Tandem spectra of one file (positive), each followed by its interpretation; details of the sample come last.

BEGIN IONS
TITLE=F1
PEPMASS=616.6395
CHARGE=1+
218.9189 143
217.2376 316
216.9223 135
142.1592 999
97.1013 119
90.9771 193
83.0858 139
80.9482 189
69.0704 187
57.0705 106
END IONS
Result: Best ion formula, uncertain: C42H82NO+. (p = 0.51). Elutes at 757 s.
Assigned peaks: 142.1592 C9H20N+ | 97.1013 C7H13+ | 83.0858 C6H11+ | 69.0704 C5H9+ | 57.0705 C4H9+

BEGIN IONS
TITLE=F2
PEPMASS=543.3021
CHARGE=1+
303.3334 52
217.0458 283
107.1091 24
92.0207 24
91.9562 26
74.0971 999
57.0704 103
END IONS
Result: Low-mass fragments fit 74.0971 C4H12N+, 57.0704 C4H9+. Elutes at 629 s.

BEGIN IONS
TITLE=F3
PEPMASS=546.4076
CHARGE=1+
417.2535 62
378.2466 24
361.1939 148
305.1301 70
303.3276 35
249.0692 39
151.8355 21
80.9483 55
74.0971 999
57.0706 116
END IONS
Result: Formula candidates: C33H57NO3P+ 0.12. Low-mass fragments fit 74.0971 C4H12N+. Elutes at 685 s.

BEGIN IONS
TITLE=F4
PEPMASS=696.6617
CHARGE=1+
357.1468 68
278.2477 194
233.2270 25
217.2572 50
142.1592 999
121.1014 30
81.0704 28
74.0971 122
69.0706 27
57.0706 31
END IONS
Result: Low-mass fragments fit 142.1592 C9H20N+, 74.0971 C4H12N+. Elutes at 776 s.

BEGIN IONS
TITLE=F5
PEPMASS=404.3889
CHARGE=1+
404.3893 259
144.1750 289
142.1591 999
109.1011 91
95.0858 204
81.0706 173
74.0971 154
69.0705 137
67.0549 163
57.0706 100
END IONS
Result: [M+H]+ of C27H49NO; probably amylamine-C22:3, CCC=CCC=CCC=CCCCCCCCCCCCC(=O)NCCCCC or a near isomer. Likely class: Fatty Acyls. (p = 0.90). Elutes at 724 s.
Assigned peaks: 404.3893 C27H50NO+ (precursor) | 144.1750 C9H22N+ | 142.1591 C9H20N+ | 109.1011 C8H13+ | 95.0858 C7H11+ | 81.0706 C6H9+ | 74.0971 C4H12N+ | 69.0705 C5H9+ | 67.0549 C5H7+ | 57.0706 C4H9+
Structure candidates for C27H49NO [M+H]+, most likely first: N-nonyloctadeca-9,12,15-trienamide, CCC=CCC=CCC=CCCCCCCCC(=O)NCCCCCCCCC (0.27) | amylamine-C22:3, CCC=CCC=CCC=CCCCCCCCCCCCC(=O)NCCCCC (0.04) | something else (0.69)

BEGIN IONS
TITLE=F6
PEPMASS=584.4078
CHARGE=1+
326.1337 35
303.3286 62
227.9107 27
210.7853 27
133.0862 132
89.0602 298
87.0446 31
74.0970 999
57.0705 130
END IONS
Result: Low-mass fragments fit 133.0862 C6H13O3+, 89.0602 C4H9O2+, 74.0970 C4H12N+. Commonly read as 89.0602 (polyethylene glycol unit), though other structures fit. Elutes at 668 s.

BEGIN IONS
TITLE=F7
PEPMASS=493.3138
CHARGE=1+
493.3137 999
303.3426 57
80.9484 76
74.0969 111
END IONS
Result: Best ion formula, uncertain: C26H46NaO7+. This ion alone may not settle the call. Elutes at 631 s.

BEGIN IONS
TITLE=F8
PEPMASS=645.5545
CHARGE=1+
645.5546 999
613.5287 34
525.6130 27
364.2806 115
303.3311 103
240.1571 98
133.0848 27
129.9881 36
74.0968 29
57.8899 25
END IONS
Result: Precursor loses CH4O to 613.5287. Low-mass fragments fit 74.0968 C4H12N+. Elutes at 776 s.

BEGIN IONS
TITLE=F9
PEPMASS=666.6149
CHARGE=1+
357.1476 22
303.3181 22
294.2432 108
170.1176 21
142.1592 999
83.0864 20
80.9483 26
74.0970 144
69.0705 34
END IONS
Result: Formula candidates: C40H80N3O4+ 0.20. Low-mass fragments fit 142.1592 C9H20N+, 74.0970 C4H12N+. Elutes at 706 s.

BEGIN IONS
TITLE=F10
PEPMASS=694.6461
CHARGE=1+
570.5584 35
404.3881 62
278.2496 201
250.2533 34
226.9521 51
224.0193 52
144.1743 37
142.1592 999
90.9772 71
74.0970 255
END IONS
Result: Formula candidates: C42H84N3O4+ 0.49. Low-mass fragments fit 142.1592 C9H20N+, 74.0970 C4H12N+. Elutes at 731 s.

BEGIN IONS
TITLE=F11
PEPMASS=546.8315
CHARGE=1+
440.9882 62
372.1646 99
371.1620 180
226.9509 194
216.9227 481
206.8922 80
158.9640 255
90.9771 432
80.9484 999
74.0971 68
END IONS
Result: Reads as inorganic or metal-containing ion. (p = 0.80). Elutes at 825 s.

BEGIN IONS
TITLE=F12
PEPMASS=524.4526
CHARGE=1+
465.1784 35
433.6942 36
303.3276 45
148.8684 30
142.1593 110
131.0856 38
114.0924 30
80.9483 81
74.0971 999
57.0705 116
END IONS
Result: Low-mass fragments fit 142.1593 C9H20N+, 74.0971 C4H12N+, 57.0705 C4H9+. Elutes at 631 s.

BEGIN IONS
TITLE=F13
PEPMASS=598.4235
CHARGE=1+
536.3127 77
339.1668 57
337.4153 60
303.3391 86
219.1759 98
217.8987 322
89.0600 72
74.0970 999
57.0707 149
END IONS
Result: Low-mass fragments fit 89.0600 C4H9O2+, 74.0970 C4H12N+. Elutes at 676 s.

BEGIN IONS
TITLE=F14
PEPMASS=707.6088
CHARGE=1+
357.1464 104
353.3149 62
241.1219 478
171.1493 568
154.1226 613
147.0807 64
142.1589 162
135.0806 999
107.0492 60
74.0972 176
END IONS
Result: Low-mass fragments fit 171.1493 C9H19N2O+, 154.1226 C9H16NO+, 135.0806 C9H11O+, 107.0492 C7H7O+. Elutes at 757 s.

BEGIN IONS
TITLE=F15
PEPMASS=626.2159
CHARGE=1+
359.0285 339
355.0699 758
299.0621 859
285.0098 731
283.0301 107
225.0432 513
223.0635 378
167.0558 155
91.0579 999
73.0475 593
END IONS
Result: Reads as siloxane background ion. (p = 0.95). Elutes at 743 s.

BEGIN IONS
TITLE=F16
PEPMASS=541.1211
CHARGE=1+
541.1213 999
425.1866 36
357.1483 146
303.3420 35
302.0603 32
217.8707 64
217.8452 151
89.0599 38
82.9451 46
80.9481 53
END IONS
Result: Low-mass fragments fit 89.0599 C4H9O2+. Commonly read as 89.0599 (polyethylene glycol unit), though other structures fit. Elutes at 791 s.

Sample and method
Source given for the study: environmental samples
Mass spectrometer: Q Exactive
Run details: material: seawater dissolved organic matter (PPL extract); method: LC-MS/MS positive mode, Q Exactive; setting: shipboard incubation experiment
Data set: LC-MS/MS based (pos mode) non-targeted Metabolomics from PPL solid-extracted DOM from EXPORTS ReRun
Keywords: dom, EXPORTS, Marine Metabolomics
Accession: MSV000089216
